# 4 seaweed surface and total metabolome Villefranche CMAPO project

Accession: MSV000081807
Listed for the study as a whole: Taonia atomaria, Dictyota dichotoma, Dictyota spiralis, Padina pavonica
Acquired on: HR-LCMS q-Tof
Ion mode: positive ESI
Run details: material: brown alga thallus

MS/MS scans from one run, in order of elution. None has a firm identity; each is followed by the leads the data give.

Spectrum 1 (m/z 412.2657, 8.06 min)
69.0694	53	C5H9+
81.0694	50	C6H9+
93.0698	33	C7H9+
107.0848	29	C8H11+
109.1004	100	C8H13+
121.1005	44
131.0845	41	C10H11+
143.0850	32	C11H11+
145.0994	31
149.0949	80	C10H13O+
157.0998	35	C12H13+
171.1159	29	C13H15+
301.2138	31	C20H29O2+
383.1789	51
Result: Best ion formula, uncertain: C22H38NO6+. Confidence 0.82.

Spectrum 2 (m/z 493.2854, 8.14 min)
84.0436	10	C4H6NO+
101.0700	4	C4H9N2O+
130.0489	67	C5H8NO3+
131.0520	4
147.0756	100	C5H11N2O3+
148.0798	5
279.1569	6	C16H23O4+
Result: Likely formula C26H40N2O7 ([M+H]+, ion C26H41N2O7+). Likely class: Carboxylic acids and derivatives. Confidence 0.72.

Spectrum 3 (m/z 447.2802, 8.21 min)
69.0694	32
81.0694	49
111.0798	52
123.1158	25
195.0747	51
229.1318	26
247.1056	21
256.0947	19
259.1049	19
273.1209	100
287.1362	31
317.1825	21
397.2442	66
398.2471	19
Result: Small ions: 123.1158 C9H15+, 111.0798 C7H11O+, 81.0694 C6H9+, 69.0694 C5H9+. No formula scored well. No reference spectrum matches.

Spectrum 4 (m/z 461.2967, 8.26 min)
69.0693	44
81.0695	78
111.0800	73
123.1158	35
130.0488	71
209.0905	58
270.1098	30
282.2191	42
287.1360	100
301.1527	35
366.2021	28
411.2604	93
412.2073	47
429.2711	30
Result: Neutral losses: CH4O to 429.2711. Candidate ion formulas, none certain: C26H41N2O5+ 0.69. If C26H41N2O5+: fragments: 429.2711 C25H37N2O4+, 411.2604 C25H35N2O3+, 301.1527 C17H21N2O3+, 287.1360 C16H19N2O3+, 282.2191 C20H28N+, 209.0905 C10H13N2O3+, 130.0488 C5H8NO3+, 123.1158 C9H15+, 111.0800 C7H11O+, 81.0695 C6H9+, 69.0693 C5H9+. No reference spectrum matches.

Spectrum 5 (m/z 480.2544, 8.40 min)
69.0695	19	C5H9+
81.0698	15	C6H9+
88.0390	33	C3H6NO2+
116.0331	21	C4H6NO3+
133.0603	22
134.0437	100	C4H8NO4+
145.0996	13
197.1313	13	C15H17+
229.1216	15	C15H17O2+
233.1527	13	C15H21O2+
261.1458	14	C16H21O3+
279.1573	41	C16H23O4+
297.1825	29	C20H25O2+
428.2400	14
Result: Best ion formula, uncertain: C25H38NO8+. Confidence 0.61.

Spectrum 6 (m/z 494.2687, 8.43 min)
69.0693	13	C5H9+
81.0691	8	C6H9+
84.0437	29	C4H6NO+
102.0542	15	C4H8NO2+
109.1005	9	C8H13+
130.0487	35	C5H8NO3+
148.0592	100	C5H10NO4+
183.1161	8	C14H15+
229.1202	8	C15H17O2+
236.1475	14	C10H22NO5+
261.1465	10	C16H21O3+
279.1563	28	C16H23O4+
297.1827	14	C20H25O2+
408.1954	7
Result: Best ion formula, uncertain: C26H40NO8+. Confidence 0.70.

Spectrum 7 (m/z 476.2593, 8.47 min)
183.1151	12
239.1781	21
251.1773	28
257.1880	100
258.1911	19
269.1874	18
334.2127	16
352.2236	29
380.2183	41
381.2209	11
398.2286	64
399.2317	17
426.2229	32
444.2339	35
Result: Neutral losses: CH4O to 444.2339. No formula scored well. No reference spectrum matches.

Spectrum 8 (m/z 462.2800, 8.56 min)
69.0692	27	C5H9+
81.0693	36	C6H9+
111.0796	15	C7H11O+
210.0744	57	C10H12NO4+
262.1050	20	C14H16NO4+
274.1049	26	C15H16NO4+
288.1203	100	C16H18NO4+
289.1238	17
302.1358	65	C17H20NO4+
303.1407	18
330.1662	14
332.1823	26	C19H26NO4+
412.2437	72
413.2471	20
Result: Likely formula C26H39NO6 ([M+H]+, ion C26H40NO6+). Confidence 0.78.

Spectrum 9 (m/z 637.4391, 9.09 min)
69.0693	41	C5H9+
81.0693	17	C6H9+
95.0851	14	C7H11+
109.1006	16	C8H13+
199.1467	13	C15H19+
219.1363	13	C14H19O2+
245.1519	16	C16H21O2+
255.2087	27	C19H27+
273.2192	14	C19H29O+
283.2033	32	C20H27O+
301.2135	60	C20H29O2+
302.2172	14
319.2240	100	C20H31O3+
320.2273	26
Result: Best ion formula, uncertain: C40H61O6+. Confidence 0.83.

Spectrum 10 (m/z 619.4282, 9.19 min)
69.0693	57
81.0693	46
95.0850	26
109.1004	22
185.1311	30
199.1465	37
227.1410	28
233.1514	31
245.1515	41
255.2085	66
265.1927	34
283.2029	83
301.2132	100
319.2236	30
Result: Small ions: 109.1004 C8H13+, 95.0850 C7H11+, 81.0693 C6H9+, 69.0693 C5H9+. Candidate ion formulas, none certain: C40H59O5+ 0.14. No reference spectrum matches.

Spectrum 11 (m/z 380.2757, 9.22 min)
69.0693	26	C5H9+
81.0693	53	C6H9+
93.0696	13	C7H9+
95.0850	12	C7H11+
105.0694	9	C8H9+
107.0848	12	C8H11+
109.1004	19	C8H13+
133.1001	9
135.0794	71	C9H11O+
136.0828	7
145.1001	7
153.1261	8	C10H17O+
341.2054	100
342.2086	13
Result: Likely formula C22H34O4 ([M+NH4]+, ion C22H38NO4+). Confidence 0.93.

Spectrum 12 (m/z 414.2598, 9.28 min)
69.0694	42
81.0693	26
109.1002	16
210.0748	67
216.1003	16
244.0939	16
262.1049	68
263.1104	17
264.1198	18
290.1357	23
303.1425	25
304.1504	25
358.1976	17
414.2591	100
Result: Neutral losses: C4H8 to 358.1976. Candidate ion formulas, none certain: C25H36NO4+ 0.69. If right, neutral C25H35NO4, [M+H]+. If C25H36NO4+: peaks explained: 358.1976 C21H28NO4+, 290.1357 C16H20NO4+, 262.1049 C14H16NO4+, 216.1003 C13H14NO2+, 210.0748 C10H12NO4+, 109.1002 C8H13+, 81.0693 C6H9+, 69.0694 C5H9+. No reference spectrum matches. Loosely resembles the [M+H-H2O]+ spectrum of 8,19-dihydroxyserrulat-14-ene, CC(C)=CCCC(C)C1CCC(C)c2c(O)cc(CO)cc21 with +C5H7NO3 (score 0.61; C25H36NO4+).

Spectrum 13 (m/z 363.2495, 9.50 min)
69.0694	100	C5H9+
79.0537	18	C6H7+
81.0694	75	C6H9+
83.0851	20	C6H11+
93.0697	40	C7H9+
95.0853	43	C7H11+
105.0693	26	C8H9+
107.0850	35	C8H11+
109.1007	43	C8H13+
121.1005	19
133.1002	21
135.0796	23	C9H11O+
145.1004	23
159.1160	18	C12H15+
Result: Best ion formula, uncertain: C20H36NaO4+. Confidence 0.64.

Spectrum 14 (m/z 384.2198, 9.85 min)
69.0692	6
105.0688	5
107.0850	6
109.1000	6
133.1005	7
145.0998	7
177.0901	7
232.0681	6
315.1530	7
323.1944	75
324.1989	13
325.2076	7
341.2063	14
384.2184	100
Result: Small ions: 109.1000 C8H13+, 107.0850 C8H11+, 105.0688 C8H9+, 69.0692 C5H9+. No formula scored well. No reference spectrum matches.

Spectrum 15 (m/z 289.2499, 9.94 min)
69.0694	64	C5H9+
81.0693	100	C6H9+
93.0697	50	C7H9+
95.0853	64	C7H11+
105.0693	39	C8H9+
107.0848	44	C8H11+
109.1005	47	C8H13+
121.1003	31
123.1159	31	C9H15+
159.1157	43	C12H15+
161.1312	49	C12H17+
173.1316	35	C13H17+
215.1778	73	C16H23+ loss of C4H10O
271.2395	56	C20H31+ loss of H2O
Result: Likely formula C20H34O2 ([M+H-H2O]+, ion C20H33O+). Likely class: Fatty Acyls. Confidence 0.82.

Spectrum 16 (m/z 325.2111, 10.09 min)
59.0488	23	C3H7O+
69.0693	13	C5H9+
81.0695	24	C6H9+
98.9837	64
107.0841	18	C8H11+
109.1002	13	C8H13+
133.1003	21
135.1149	11
145.0996	17
267.2088	36	C20H27+ loss of H3NaO2
269.2256	17
285.2195	42	C20H29O+ loss of HNaO
286.2221	16
325.2106	100	precursor
Result: Best ion formula, uncertain: C20H30NaO2+. A better scan would help confirm this. Confidence 0.76.
Ranked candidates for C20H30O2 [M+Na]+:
- 27% Methyltestosterone, CC12CCC(=O)C=C1CCC1C2CCC2(C)C1CCC2(C)O
- 5% Metenolone, CC1=CC(=O)CC2CCC3C4CCC(O)C4(C)CCC3C12C
- 68% other

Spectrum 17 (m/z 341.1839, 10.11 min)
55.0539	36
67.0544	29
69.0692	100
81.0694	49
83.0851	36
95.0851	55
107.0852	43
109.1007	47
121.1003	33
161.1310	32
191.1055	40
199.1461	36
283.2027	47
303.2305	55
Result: Small ions: 161.1310 C12H17+, 109.1007 C8H13+, 107.0852 C8H11+, 95.0851 C7H11+, 83.0851 C6H11+, 81.0694 C6H9+, 69.0692 C5H9+, 67.0544 C5H7+, 55.0539 C4H7+. No formula scored well. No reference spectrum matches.

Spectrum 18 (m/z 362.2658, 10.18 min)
69.0694	89	C5H9+
131.0844	40	C10H11+
145.1000	52
173.1314	49	C13H17+
175.1107	51	C12H15O+
183.1152	63	C14H15+
185.1311	100	C14H17+
187.1466	48	C14H19+
197.1310	47	C15H17+
198.1386	67	C15H18+•
199.1461	45	C15H19+
201.1624	59	C15H21+
211.1463	72
267.2088	69	C20H27+ loss of C2H9NO3
Result: Best ion formula, uncertain: C22H36NO3+. Confidence 0.54.

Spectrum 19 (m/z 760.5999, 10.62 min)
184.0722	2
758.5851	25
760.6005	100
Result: Best ion formula, uncertain: C46H82NO7+.

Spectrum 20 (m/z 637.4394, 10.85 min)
69.0693	43	C5H9+
81.0695	36	C6H9+
95.0852	22	C7H11+
109.1009	29	C8H13+
199.1468	26	C15H19+
219.1366	20	C14H19O2+
227.1412	22	C16H19O+
231.1364	21	C15H19O2+
245.1518	31	C16H21O2+
255.2085	35	C19H27+
265.1929	19	C20H25+
283.2034	59	C20H27O+
301.2136	100	C20H29O2+
302.2174	20
Result: Best ion formula, uncertain: C40H61O6+. Confidence 0.84.

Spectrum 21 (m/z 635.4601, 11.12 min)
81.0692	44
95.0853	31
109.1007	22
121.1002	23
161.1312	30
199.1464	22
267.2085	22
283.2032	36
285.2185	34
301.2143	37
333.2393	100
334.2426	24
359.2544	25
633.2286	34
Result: Small ions: 161.1312 C12H17+, 109.1007 C8H13+, 95.0853 C7H11+, 81.0692 C6H9+. Candidate ion formulas, none certain: C41H63O5+ 0.48. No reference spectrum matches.

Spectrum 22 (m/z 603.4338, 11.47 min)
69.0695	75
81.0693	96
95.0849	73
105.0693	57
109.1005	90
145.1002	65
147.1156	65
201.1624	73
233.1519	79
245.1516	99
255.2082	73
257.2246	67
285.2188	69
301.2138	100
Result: Small ions: 147.1156 C11H15+, 109.1005 C8H13+, 105.0693 C8H9+, 95.0849 C7H11+, 81.0693 C6H9+, 69.0695 C5H9+. Candidate ion formulas, none certain: C33H64O7P+ 0.46; C40H59O4+ 0.24. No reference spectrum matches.

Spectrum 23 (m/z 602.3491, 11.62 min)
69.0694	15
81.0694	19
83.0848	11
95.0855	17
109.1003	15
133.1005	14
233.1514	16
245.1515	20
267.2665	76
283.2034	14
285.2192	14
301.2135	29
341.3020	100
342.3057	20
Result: Candidate ion formulas, none certain: C30H52NO11+ 0.51. If C30H52NO11+: fragment formulas: 341.3020 C21H41O3+, 301.2135 C20H29O2+, 285.2192 C20H29O+, 283.2034 C20H27O+, 267.2665 C18H35O+, 245.1515 C16H21O2+, 233.1514 C15H21O2+, 109.1003 C8H13+, 95.0855 C7H11+, 83.0848 C6H11+, 81.0694 C6H9+, 69.0694 C5H9+. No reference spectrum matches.

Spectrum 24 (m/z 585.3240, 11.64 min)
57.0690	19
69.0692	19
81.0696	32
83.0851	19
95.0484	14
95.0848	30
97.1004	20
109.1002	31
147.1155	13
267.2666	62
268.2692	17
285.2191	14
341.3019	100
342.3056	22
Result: Small ions: 147.1155 C11H15+, 109.1002 C8H13+, 97.1004 C7H13+, 95.0848 C7H11+, 95.0484 C6H7O+, 83.0851 C6H11+, 81.0696 C6H9+, 69.0692 C5H9+, 57.0690 C4H9+. Candidate ion formulas, none certain: C30H49O11+ 0.13. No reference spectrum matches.

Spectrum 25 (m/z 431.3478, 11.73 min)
57.0694	24	C4H9+
71.0853	25	C5H11+
85.1011	13	C6H13+
151.0744	26	C9H11O2+
163.1114	12	C11H15O+
165.0900	100	C10H13O2+
166.0941	17
167.0693	89	C9H11O3+
177.0901	23	C11H13O2+
191.1050	15	C12H15O2+
193.0851	15	C11H13O3+
205.1211	25	C13H17O2+
207.1001	18	C12H15O3+
219.1364	15	C14H19O2+
Result: Best ion formula, uncertain: C28H47O3+. A better scan would help confirm this. Confidence 0.86.
Ranked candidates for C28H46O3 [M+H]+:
- 10% CC(=CCC1=C(O)C(C)=C(C)C(=O)C1=O)CCCC(C)CCCC(C)CCCC(C)C
- 3% CC1=C(C)C2=C(CCC(C)(CCCC(C)CCCC(C)CCCC(C)C)O2)C(=O)C1=O
- 3% Cc1c(O)cc2c(c1C)OC(C)(CCCC(C)CCCC(C)CCCC(C)C)CC2=O
- 84% other

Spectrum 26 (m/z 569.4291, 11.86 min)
81.0697	25	C6H9+
95.0852	29	C7H11+
109.1004	100	C8H13+
119.0846	24	C9H11+
121.1005	25
145.0999	26
147.1158	21	C11H15+
157.0999	23	C12H13+
159.1156	22	C12H15+
177.1628	24	C13H21+
203.1783	22	C15H23+
221.1516	47	C14H21O2+
352.2356	23
488.3612	30	C34H48O2+•
Result: Likely formula C40H56O2 ([M+H]+, ion C40H57O2+). Likely class: Prenol lipids. Confidence 0.89.
Ranked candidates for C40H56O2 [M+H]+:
- 30% Zeaxanthin, CC(C=CC=C(C)C=CC1=C(C)CC(O)CC1(C)C)=CC=CC=C(C)C=CC=C(C)C=CC1=C(C)CC(O)CC1(C)C
- 5% CC(C=CC=C(C)C=CC1=C(C)CCCC1(C)C)=CC=CC=C(C)C=CC=C(C)C1=CC2C(C)(C)CC(O)CC2(C)O1
- 4% Cryptocapsin, CC(C=CC=C(C)C=CC(=O)C1(C)CC(O)CC1(C)C)=CC=CC=C(C)C=CC=C(C)C=CC1=C(C)CCCC1(C)C
- 61% other

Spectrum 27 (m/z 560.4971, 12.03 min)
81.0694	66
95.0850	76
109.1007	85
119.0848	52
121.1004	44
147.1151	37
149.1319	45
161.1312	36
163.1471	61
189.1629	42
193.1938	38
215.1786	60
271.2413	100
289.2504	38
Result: Candidate ion formulas, none certain: C36H66NO3+ 0.60. If right, neutral C36H65NO3, [M+H]+. If C36H66NO3+: fragments: 289.2504 C20H33O+, 271.2413 C20H31+, 215.1786 C16H23+, 193.1938 C14H25+, 189.1629 C14H21+, 163.1471 C12H19+, 161.1312 C12H17+, 149.1319 C11H17+, 147.1151 C11H15+, 119.0848 C9H11+, 109.1007 C8H13+, 95.0850 C7H11+, 81.0694 C6H9+. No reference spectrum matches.

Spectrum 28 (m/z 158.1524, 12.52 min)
57.0695	12	C4H9+
58.0647	100	C3H8N+
81.0697	5	C6H9+ loss of C3H11NO
83.0493	3
85.0648	18	C5H9O+ loss of C4H11N
102.0900	8	C5H12NO+ loss of C4H8
123.1160	9	C9H15+ loss of H2O + NH3
158.1533	66	precursor
Result: Tentatively 2,2,6,6-Tetramethyl-4-piperidinol, CC1(C)CC(O)CC(C)(C)N1 or a related isomer (C9H19NO, [M+H]+). Confidence 0.52.
Ranked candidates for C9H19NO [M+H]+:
- 45% 2,2,6,6-Tetramethyl-4-piperidinol, CC1(C)CC(O)CC(C)(C)N1
- 55% other

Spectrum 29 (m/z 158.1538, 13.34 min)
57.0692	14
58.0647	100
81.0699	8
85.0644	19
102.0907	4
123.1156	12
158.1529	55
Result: Small ions: 85.0644 C5H9O+, 58.0647 C3H8N+, 57.0692 C4H9+. No formula scored well. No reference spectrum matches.

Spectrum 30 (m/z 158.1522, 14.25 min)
57.0688	5	C4H9+
58.0644	100	C3H8N+
59.0678	4
81.0702	6	C6H9+ loss of C3H11NO
85.0645	22	C5H9O+ loss of C4H11N
102.0909	6	C5H12NO+ loss of C4H8
123.1159	11	C9H15+ loss of H2O + NH3
140.1414	4
158.1527	62	precursor
Result: Tentatively 2,2,6,6-Tetramethyl-4-piperidinol, CC1(C)CC(O)CC(C)(C)N1 or a related isomer (C9H19NO, [M+H]+). Confidence 0.52.
Ranked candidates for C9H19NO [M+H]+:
- 44% 2,2,6,6-Tetramethyl-4-piperidinol, CC1(C)CC(O)CC(C)(C)N1
- 56% other

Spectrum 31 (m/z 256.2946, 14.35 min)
45.0331	3
57.0693	32	C4H9+
58.0726	2
69.0693	2
71.0850	30	C5H11+
89.0594	3
142.1583	2
144.1738	39	C9H22N+
145.1758	4
256.2982	100	precursor
Result: Best ion formula, uncertain: C17H38N+. Confidence 0.80.
